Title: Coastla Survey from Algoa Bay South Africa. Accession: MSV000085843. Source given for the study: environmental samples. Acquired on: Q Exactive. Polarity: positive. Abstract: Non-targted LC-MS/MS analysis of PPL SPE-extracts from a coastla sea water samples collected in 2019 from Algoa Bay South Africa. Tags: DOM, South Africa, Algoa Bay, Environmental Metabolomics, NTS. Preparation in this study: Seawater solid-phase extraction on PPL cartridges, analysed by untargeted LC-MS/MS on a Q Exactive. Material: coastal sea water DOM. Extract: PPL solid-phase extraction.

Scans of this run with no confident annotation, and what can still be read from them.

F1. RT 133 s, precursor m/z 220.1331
220.1324 100 precursor
188.0341 4
202.0856 3
136.0616 3
88.0763 3 C4H10NO+
202.1223 3 C13H16NO+ loss of H2O
174.0910 2 C11H12NO+ loss of C2H6O
174.1270 2 C12H16N+ loss of CH2O2
132.1020 2 C6H14NO2+ loss of C7H4
170.0816 2
Best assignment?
C13H18NO2+; most likely C13H17NO2 as [M+H]+. No structure assigned.

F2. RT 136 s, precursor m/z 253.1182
253.1193 100 precursor
235.1096 36
103.0394 23 C4H7O3+
235.1459 19
208.0959 19
89.0603 16 C4H9O2+
207.1149 12
236.0890 11
124.0761 10 C7H10NO+
221.0918 10 C11H13N2O3+ loss of CH4O
Which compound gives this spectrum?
The ion is C12H17N2O4+.

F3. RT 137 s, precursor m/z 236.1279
236.1288 100 precursor
218.1182 18 C13H16NO2+ loss of H2O
218.1523 9
200.1069 9 C13H14NO+ loss of 2 H2O
218.1000 8
218.0826 5
176.1057 5
172.1114 4 C12H14N+ loss of CH2O2 + H2O
190.1211 4
176.0699 3 C10H10NO2+ loss of C3H8O
What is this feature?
C13H18NO3+; most likely C13H17NO3 as [M+H]+. No structure assigned.
